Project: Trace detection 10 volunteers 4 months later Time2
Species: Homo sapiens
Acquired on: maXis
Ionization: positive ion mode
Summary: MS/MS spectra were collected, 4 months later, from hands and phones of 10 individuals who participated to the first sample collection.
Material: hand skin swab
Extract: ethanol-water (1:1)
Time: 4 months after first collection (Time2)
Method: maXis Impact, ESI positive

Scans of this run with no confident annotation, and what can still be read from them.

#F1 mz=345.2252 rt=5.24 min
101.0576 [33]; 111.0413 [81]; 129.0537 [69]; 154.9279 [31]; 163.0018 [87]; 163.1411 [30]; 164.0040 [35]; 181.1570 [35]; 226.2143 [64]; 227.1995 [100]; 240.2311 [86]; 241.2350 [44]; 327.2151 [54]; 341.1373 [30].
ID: Precursor loses H2O to 327.2151. Tentative composition C18H33O6+. This scan alone may not settle the call.

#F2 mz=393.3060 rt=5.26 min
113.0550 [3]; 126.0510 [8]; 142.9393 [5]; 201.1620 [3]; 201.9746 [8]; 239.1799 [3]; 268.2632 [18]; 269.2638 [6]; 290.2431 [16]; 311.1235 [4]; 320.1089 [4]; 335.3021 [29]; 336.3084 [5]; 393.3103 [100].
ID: [M+Na]+ of C21H42N2O3; a weak lead is Myristamidopropyl betaine, CCCCCCCCCCCCCC(=O)NCCC[N+](C)(C)CC(=O)[O-] or something close to it. Another ion of the same compound would help confirm this. Estimated probability 0.69.

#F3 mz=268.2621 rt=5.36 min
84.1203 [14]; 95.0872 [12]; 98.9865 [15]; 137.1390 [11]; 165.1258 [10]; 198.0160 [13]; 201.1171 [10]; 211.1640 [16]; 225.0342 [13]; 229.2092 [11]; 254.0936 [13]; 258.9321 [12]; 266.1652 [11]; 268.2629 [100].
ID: Tentative composition C17H34NO+. Another ion of the same compound would help confirm this.

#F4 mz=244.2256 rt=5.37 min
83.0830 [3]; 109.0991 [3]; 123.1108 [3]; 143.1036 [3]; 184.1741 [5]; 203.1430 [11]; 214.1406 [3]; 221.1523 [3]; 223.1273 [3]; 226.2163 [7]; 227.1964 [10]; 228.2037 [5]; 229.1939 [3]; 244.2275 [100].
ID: Precursor loses H2O to 226.2163. Tentative composition C14H30NO2+.

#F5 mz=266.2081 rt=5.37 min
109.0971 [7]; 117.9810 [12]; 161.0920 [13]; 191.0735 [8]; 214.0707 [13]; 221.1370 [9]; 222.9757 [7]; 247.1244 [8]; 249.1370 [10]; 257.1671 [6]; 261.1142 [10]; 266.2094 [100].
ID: Tentative composition C14H29NNaO2+. Another ion of the same compound would help confirm this.

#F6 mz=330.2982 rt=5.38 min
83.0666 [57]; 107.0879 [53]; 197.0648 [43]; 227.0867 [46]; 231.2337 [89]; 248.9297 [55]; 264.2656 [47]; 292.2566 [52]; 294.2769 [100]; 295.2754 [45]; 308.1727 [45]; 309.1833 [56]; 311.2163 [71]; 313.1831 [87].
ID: Precursor loses 2 H2O to 294.2769. Tentative composition C19H40NO3+. This scan alone may not settle the call. Some main peaks are unassigned, so the spectrum may be mixed.

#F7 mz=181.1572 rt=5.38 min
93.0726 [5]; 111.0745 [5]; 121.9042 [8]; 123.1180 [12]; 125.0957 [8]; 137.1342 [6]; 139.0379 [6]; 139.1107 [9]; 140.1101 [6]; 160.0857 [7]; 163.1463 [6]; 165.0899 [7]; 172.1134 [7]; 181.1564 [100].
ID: Precursor loses H2O to 163.1463, C3H6 to 139.1107, C4H8 to 125.0957. Ion formula C12H21O+; adduct and structure open. This scan alone may not settle the call.

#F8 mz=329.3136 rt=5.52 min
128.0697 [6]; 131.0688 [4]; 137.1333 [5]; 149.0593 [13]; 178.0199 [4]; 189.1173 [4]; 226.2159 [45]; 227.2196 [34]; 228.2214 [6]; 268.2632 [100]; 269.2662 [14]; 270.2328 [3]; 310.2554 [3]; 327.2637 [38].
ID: C19H41N2O2+; most likely C19H40N2O2 as [M+H]+. No structure assigned. This scan alone may not settle the call. Estimated probability 0.73.
Candidates for C19H40N2O2 [M+H]+, with the chance of each: N,N-dimethyl-3-(tetradecanoylamino)propan-1-amine oxide, CCCCCCCCCCCCCC(=O)NCCC[N+](C)(C)[O-] 27%; 6-(2-hydroxyethylamino)-N-undecylhexanamide, CCCCCCCCCCCNC(=O)CCCCCNCCO 3%; not listed 70%

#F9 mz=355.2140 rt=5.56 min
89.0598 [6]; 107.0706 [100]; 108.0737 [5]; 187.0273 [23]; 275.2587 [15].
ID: Precursor loses SO3 to 275.2587. [M+H]+ of C16H34O6S; probably 2-(2-dodecoxyethoxy)ethyl hydrogen sulfate, CCCCCCCCCCCCOCCOCCOS(=O)(=O)O or a near isomer. Class: Organic sulfuric acids and derivatives. Estimated probability 0.76.
Candidates for C16H34O6S [M+H]+, with the chance of each: 2-(2-dodecoxyethoxy)ethyl hydrogen sulfate, CCCCCCCCCCCCOCCOCCOS(=O)(=O)O 76%; not listed 24%

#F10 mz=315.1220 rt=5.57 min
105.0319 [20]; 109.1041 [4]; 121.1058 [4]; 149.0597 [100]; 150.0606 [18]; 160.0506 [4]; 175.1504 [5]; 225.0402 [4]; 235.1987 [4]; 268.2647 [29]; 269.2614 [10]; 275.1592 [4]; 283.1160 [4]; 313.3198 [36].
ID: [M+H]+ of C18H18O5, probably Diethylene glycol dibenzoate, O=C(OCCOCCOC(=O)c1ccccc1)c1ccccc1. Class: Benzene and substituted derivatives. Estimated probability 0.83.
Candidates for C18H18O5 [M+H]+, with the chance of each: Diethylene glycol dibenzoate, O=C(OCCOCCOC(=O)c1ccccc1)c1ccccc1 83%; not listed 17%

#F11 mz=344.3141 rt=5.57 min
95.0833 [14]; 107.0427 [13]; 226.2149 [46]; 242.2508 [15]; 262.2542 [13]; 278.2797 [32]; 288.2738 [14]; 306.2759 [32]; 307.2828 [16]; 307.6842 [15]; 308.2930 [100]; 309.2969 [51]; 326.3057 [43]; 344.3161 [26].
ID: Precursor loses H2O to 326.3057, 2 H2O to 308.2930. Tentative composition C20H42NO3+.

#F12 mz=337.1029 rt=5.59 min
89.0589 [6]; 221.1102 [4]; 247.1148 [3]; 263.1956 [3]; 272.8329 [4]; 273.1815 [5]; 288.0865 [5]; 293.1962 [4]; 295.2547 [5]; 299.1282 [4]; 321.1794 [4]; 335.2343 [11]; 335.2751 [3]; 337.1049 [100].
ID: Ion formula C18H18NaO5+; adduct and structure open. Another ion of the same compound would help confirm this.

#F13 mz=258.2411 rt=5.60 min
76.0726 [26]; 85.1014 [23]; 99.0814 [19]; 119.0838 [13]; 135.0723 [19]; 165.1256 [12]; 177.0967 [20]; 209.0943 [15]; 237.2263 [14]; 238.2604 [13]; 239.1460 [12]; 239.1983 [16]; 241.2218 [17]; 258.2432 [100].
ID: Tentative composition C15H32NO2+. This scan alone may not settle the call. Some main peaks are unassigned, so the spectrum may be mixed.

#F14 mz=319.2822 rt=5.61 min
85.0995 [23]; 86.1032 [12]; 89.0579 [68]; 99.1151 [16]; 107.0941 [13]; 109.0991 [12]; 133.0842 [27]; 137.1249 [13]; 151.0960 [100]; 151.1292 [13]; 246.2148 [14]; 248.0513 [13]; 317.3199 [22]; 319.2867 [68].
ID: [M+H]+ of C18H38O4; a weak lead is Triethylene Glycol Monododecyl Ether, CCCCCCCCCCCCOCCOCCOCCO or something close to it. Estimated probability 0.58.
Candidates for C18H38O4 [M+H]+, with the chance of each: Triethylene Glycol Monododecyl Ether, CCCCCCCCCCCCOCCOCCOCCO 21%; not listed 79%

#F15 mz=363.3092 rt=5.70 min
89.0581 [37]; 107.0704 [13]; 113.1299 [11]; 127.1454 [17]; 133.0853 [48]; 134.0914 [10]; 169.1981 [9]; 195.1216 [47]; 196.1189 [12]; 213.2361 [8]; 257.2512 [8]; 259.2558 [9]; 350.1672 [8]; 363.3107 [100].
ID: [M+H]+ of C20H42O5; a weak lead is 3,6,9,12-Tetraoxatetracosan-1-ol, CCCCCCCCCCCCOCCOCCOCCOCCO or something close to it.
